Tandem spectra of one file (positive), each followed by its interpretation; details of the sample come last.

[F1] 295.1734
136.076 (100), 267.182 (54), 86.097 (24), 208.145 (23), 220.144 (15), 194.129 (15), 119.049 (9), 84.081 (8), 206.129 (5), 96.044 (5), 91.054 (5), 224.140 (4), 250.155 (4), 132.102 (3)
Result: Tentative composition C12H24N4NaO3+. Another ion of the same compound would help confirm this. Retention 1.8 min.
Fragment ions: 220.144 C12H18N3O+; 208.145 C11H18N3O+; 206.129 C11H16N3O+; 194.129 C10H16N3O+; 136.076 C8H10NO+; 119.049 C8H7O+; 96.044 C5H6NO+; 91.054 C7H7+; 86.097 C5H12N+; 84.081 C5H10N+

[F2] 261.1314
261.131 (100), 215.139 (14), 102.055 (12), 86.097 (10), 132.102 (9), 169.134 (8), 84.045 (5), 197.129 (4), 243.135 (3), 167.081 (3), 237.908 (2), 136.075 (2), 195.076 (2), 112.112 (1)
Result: Fragments with one fitting formula: 112.112 C7H14N+, 102.055 C4H8NO2+, 86.097 C5H12N+, 84.045 C4H6NO+. Commonly read as 86.097 (leucine or isoleucine immonium), 84.045 (glutamate or glutamine fragment), though other structures fit. Retention 1.0 min.

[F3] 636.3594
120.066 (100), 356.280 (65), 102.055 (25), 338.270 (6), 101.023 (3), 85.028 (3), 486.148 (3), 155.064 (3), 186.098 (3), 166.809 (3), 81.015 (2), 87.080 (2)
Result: C30H54NO13+; most likely C30H53NO13 as [M+H]+. No structure assigned. Retention 4.0 min.
Fragment ions: 356.280 C20H38NO4+; 338.270 C20H36NO3+; 120.066 C4H10NO3+; 102.055 C4H8NO2+

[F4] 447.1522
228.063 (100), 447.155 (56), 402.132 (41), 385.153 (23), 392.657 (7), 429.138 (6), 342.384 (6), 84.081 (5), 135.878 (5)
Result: Candidate ion formulas, none certain: C20H23N4O8+ (78% of fragment height). Mass differences fit CH3NO to 402.132. Fragments with one fitting formula: 84.081 C5H10N+. Retention 2.7 min.

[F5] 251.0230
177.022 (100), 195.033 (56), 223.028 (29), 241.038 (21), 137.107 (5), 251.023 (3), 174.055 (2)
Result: Likely calcium adduct ion: CaC10H11O5+. Retention 2.2 min.

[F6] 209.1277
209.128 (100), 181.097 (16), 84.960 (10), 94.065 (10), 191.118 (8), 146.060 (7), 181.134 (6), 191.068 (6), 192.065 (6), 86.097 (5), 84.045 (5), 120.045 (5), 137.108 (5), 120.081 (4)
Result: Tentative composition C9H18N2NaO2+. Another ion of the same compound would help confirm this. Retention 0.7 min.

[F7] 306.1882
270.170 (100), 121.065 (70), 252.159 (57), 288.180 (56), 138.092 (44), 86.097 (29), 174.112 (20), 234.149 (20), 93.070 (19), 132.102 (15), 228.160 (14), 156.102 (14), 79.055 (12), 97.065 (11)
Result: Fragments with one fitting formula: 93.070 C7H9+, 86.097 C5H12N+, 79.055 C6H7+. Commonly read as 86.097 (leucine or isoleucine immonium), though other structures fit. Retention 2.0 min.

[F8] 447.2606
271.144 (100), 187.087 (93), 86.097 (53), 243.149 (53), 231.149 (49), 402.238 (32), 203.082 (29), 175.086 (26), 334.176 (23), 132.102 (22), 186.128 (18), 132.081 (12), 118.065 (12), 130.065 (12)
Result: C23H35N4O5+; most likely C23H34N4O5 as [M+H]+. No structure assigned. Retention 4.0 min.
Fragment ions: 402.238 C22H32N3O4+; 334.176 C17H24N3O4+; 271.144 C16H19N2O2+; 243.149 C15H19N2O+; 231.149 C14H19N2O+; 203.082 C11H11N2O2+; 187.087 C11H11N2O+; 186.128 C13H16N+; 175.086 C10H11N2O+; 132.102 C6H14NO2+; 132.081 C9H10N+; 130.065 C9H8N+; 118.065 C8H8N+; 86.097 C5H12N+

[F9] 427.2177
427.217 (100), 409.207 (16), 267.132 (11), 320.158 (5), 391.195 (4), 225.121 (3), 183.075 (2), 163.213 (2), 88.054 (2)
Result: Candidate ion formulas, none certain: C17H32N4NaO7+ (85% of fragment height). Mass differences fit H2O to 409.207, 2 H2O to 391.195. Retention 0.9 min.

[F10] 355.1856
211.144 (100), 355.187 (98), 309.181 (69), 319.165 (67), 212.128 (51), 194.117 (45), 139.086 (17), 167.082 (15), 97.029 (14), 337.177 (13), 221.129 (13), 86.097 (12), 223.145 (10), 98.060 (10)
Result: C17H27N2O6+; most likely C17H26N2O6 as [M+H]+. No structure assigned. Retention 2.1 min.
Fragment ions: 355.187 precursor; 337.177 C17H25N2O5+; 319.165 C17H23N2O4+; 309.181 C16H25N2O4+; 223.145 C12H19N2O2+; 221.129 C12H17N2O2+; 212.128 C11H18NO3+; 211.144 C11H19N2O2+; 194.117 C11H16NO2+; 167.082 C8H11N2O2+; 139.086 C7H11N2O+; 98.060 C5H8NO+; 97.029 C5H5O2+; 86.097 C5H12N+
Chance of each structure for C17H26N2O6 [M+H]+: CC(C)CC1C(=O)N2CCCC2C2(O)OC(C(=O)O)(C(C)C)C(=O)N12, p=0.27; not listed, p=0.73

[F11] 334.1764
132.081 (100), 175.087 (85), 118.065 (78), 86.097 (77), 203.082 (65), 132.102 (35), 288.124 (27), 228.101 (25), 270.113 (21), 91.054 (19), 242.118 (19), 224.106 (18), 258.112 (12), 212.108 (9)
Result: C17H24N3O4+; most likely C17H23N3O4 as [M+H]+. No structure assigned. Likely class: Carboxylic acids and derivatives. Retention 2.4 min.
Fragment ions: 288.124 C16H18NO4+; 270.113 C16H16NO3+; 258.112 C15H16NO3+; 242.118 C15H16NO2+; 228.101 C14H14NO2+; 224.106 C15H14NO+; 212.108 C14H14NO+; 203.082 C11H11N2O2+; 175.087 C10H11N2O+; 132.102 C6H14NO2+; 132.081 C9H10N+; 118.065 C8H8N+; 91.054 C7H7+; 86.097 C5H12N+

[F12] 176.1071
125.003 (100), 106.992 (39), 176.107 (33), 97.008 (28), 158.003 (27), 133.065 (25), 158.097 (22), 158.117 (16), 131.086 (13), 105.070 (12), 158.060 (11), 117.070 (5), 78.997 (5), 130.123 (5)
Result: Ion formula C11H14NO+; adduct and structure open. Much of the strong signal is not assigned to this ion. Retention 1.3 min.

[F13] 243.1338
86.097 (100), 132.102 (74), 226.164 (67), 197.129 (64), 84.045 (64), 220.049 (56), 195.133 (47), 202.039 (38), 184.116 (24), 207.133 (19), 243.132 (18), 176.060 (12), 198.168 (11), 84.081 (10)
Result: C11H19N2O4+; most likely C11H18N2O4 as [M+H]+. No structure assigned. Likely class: Carboxylic acids and derivatives. Retention 0.8 min.
Fragment ions: 243.132 precursor; 197.129 C10H17N2O2+; 132.102 C6H14NO2+; 86.097 C5H12N+; 84.081 C5H10N+; 84.045 C4H6NO+
Chance of each structure for C11H18N2O4 [M+H]+: Pyroglutamylleucine, CC(C)CC(NC(=O)C1CCC(=O)N1)C(=O)O, p=0.14; PyroglutamylIsoleucine, CCC(C)C(NC(=O)C1CCC(=O)N1)C(=O)O, p=0.07; not listed, p=0.79

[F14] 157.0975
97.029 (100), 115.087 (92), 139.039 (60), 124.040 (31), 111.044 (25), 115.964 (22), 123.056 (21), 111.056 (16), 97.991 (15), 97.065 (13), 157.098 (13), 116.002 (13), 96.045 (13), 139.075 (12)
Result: C7H13N2O2+; most likely C7H12N2O2 as [M+H]+. No structure assigned. Retention 0.7 min.
Fragment ions: 157.098 precursor; 123.056 C6H7N2O+; 115.087 C5H11N2O+; 111.056 C5H7N2O+; 111.044 C6H7O2+; 97.065 C6H9O+; 97.029 C5H5O2+; 96.045 C5H6NO+

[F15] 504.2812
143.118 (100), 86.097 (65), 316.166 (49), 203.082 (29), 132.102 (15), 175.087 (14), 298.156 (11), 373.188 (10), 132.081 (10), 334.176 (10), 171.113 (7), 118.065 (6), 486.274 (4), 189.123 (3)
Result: C25H38N5O6+; most likely C25H37N5O6 as [M+H]+. No structure assigned. Retention 3.4 min.
Fragment ions: 486.274 C25H36N5O5+; 373.188 C19H25N4O4+; 334.176 C17H24N3O4+; 316.166 C17H22N3O3+; 298.156 C17H20N3O2+; 203.082 C11H11N2O2+; 175.087 C10H11N2O+; 171.113 C8H15N2O2+; 143.118 C7H15N2O+; 132.102 C6H14NO2+; 132.081 C9H10N+; 118.065 C8H8N+; 86.097 C5H12N+

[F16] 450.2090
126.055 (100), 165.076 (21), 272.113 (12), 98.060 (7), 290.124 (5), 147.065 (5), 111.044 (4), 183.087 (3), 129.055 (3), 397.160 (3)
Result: C18H32N3O10+; most likely C18H28N2O10 as [M+NH4]+. No structure assigned. Retention 1.8 min.
Fragment ions: 290.124 C12H20NO7+; 272.113 C12H18NO6+; 165.076 C6H13O5+; 147.065 C6H11O4+; 126.055 C6H8NO2+; 98.060 C5H8NO+

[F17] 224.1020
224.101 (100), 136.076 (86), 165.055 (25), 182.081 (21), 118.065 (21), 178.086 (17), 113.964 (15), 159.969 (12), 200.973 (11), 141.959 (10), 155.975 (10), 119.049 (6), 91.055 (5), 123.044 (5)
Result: Fragments with one fitting formula: 118.065 C8H8N+, 91.055 C7H7+. Retention 1.2 min.

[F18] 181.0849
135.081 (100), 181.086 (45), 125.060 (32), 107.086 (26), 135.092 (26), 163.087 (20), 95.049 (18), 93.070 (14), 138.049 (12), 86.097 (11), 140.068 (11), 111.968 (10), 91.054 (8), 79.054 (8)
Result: Mass differences fit C2H2O3 to 107.086. Fragments with one fitting formula: 135.092 C8H11N2+, 107.086 C8H11+, 93.070 C7H9+, 91.054 C7H7+, 79.054 C6H7+. Retention 1.9 min.

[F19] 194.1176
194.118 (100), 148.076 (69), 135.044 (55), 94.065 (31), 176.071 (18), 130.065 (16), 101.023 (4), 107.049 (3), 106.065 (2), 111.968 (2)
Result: C11H16NO2+; most likely C11H15NO2 as [M+H]+. No structure assigned. Retention 2.7 min.
Fragment ions: 194.118 precursor; 148.076 C9H10NO+; 135.044 C8H7O2+; 130.065 C9H8N+; 107.049 C7H7O+; 94.065 C6H8N+
Chance of each structure for C11H15NO2 [M+H]+: Ethyl 2-(ethylamino)benzoate, CCNc1ccccc1C(=O)OCC, p=0.35; not listed, p=0.65

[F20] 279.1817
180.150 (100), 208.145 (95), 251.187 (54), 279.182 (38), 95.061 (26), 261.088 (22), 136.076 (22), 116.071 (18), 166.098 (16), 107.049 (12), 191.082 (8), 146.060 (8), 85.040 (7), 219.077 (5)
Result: Candidate ion formulas, none certain: C14H23N4O2+ (87% of fragment height). Top candidate: [M+H]+ of C14H22N4O2. Under C14H23N4O2+: fragment formulas: 251.187 C13H23N4O+, 208.145 C11H18N3O+, 191.082 C10H11N2O2+, 180.150 C10H18N3+, 166.098 C8H12N3O+, 146.060 C9H8NO+, 136.076 C8H10NO+, 116.071 C5H10NO2+, 107.049 C7H7O+, 95.061 C5H7N2+, 85.040 C3H5N2O+. Mass differences fit CO to 251.187. Retention 0.6 min.

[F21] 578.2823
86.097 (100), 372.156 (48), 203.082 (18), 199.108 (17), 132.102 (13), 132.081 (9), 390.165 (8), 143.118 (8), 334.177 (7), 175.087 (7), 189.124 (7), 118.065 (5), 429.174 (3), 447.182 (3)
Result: Fragments with one fitting formula: 132.081 C9H10N+, 86.097 C5H12N+. Commonly read as 86.097 (leucine or isoleucine immonium), though other structures fit. Retention 3.6 min.

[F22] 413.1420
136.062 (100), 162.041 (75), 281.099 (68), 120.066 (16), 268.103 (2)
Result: Likely N6-Threonylcarbamoyladenosine, CC(O)C(NC(=O)Nc1ncnc2c1ncn2C1OC(CO)C(O)C1O)C(=O)O (C15H20N6O8, [M+H]+). Likely class: Purine nucleosides. Retention 1.7 min.
Fragment ions: 281.099 C10H13N6O4+ (piece *n1cnc2c(NC(=O)NC(C(=O)O)C(C)O)ncnc21); 162.041 C6H4N5O+; 136.062 C5H6N5+ protonated adenine; 120.066 C4H10NO3+ (piece *NC(C(=O)O)C(C)O)
Chance of each structure for C15H20N6O8 [M+H]+: N6-Threonylcarbamoyladenosine, CC(O)C(NC(=O)Nc1ncnc2c1ncn2C1OC(CO)C(O)C1O)C(=O)O, p=0.76; not listed, p=0.24

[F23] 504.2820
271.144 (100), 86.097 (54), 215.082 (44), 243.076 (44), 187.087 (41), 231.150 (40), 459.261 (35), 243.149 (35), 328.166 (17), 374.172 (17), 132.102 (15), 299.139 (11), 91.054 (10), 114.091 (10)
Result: Mass differences fit CH3NO to 459.261. Fragments with one fitting formula: 91.054 C7H7+, 86.097 C5H12N+. Commonly read as 86.097 (leucine or isoleucine immonium), though other structures fit. Retention 3.8 min.

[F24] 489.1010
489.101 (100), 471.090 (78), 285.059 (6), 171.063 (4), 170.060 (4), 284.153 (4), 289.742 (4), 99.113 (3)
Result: Tentative composition C21H22NaO12+. Retention 3.0 min.
Fragment ions: 489.101 precursor; 471.090 C21H20NaO11+; 171.063 C6H12NaO4+

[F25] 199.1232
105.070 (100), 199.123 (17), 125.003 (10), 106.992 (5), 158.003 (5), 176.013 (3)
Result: C13H15N2+; most likely C13H15N2 as [M]+. No structure assigned. Retention 1.7 min.
Fragment ions: 199.123 precursor; 105.070 C8H9+
Chance of each structure: 1-[(3-methylphenyl)methyl]pyridin-1-ium-2-amine, Cc1cccc(C[n+]2ccccc2N)c1 as [M]+, p=0.48; 1-[(3-methylphenyl)methyl]pyridin-4-imine, Cc1cccc(Cn2ccc(=N)cc2)c1 as [M+H]+, p=0.16; not listed, p=0.36

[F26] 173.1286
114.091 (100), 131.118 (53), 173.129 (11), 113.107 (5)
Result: Likely N-(4-acetamidobutyl)acetamide, CC(=O)NCCCCNC(C)=O (C8H16N2O2, [M+H]+). Likely class: Carboxylic acids and derivatives. Retention 0.5 min.
Fragment ions: 173.129 precursor; 131.118 C6H15N2O+; 114.091 C6H12NO+ (piece *CCCCNC(C)=O); 113.107 C6H13N2+
Chance of each structure for C8H16N2O2 [M+H]+: N-(4-acetamidobutyl)acetamide, CC(=O)NCCCCNC(C)=O, p=0.78; not listed, p=0.22

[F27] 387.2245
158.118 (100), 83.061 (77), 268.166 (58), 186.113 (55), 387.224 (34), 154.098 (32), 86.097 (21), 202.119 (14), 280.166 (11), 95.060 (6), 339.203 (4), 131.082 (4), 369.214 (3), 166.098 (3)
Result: Candidate ion formulas, none certain: C17H31N4O6+ (98% of fragment height). Fragments with one fitting formula: 95.060 C5H7N2+, 86.097 C5H12N+, 83.061 C4H7N2+. Commonly read as 86.097 (leucine or isoleucine immonium), though other structures fit. Retention 1.7 min.

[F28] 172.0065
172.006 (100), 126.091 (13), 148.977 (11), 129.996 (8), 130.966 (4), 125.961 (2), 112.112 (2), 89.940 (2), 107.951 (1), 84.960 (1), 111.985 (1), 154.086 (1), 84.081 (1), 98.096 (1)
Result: Reads as inorganic or metal-containing ion. Retention 1.5 min.

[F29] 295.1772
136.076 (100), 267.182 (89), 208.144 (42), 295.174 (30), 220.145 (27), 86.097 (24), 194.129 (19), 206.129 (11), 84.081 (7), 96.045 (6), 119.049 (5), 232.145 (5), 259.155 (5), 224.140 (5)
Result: Tentative composition C14H23N4O3+. Retention 1.8 min.
Fragment ions: 295.174 precursor; 267.182 C13H23N4O2+; 259.155 C14H19N4O+; 232.145 C13H18N3O+; 224.140 C11H18N3O2+; 220.145 C12H18N3O+; 208.144 C11H18N3O+; 206.129 C11H16N3O+; 194.129 C10H16N3O+; 136.076 C8H10NO+; 119.049 C8H7O+; 96.045 C5H6NO+; 86.097 C5H12N+; 84.081 C5H10N+

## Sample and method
Species: Bacillus subtilis
Acquired on: Q Exactive
Preparation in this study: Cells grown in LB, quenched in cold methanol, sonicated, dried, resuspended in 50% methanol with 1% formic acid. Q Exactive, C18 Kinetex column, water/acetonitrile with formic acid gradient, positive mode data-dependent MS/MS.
Project: Bacillus-Fungus interaction IV
Tags: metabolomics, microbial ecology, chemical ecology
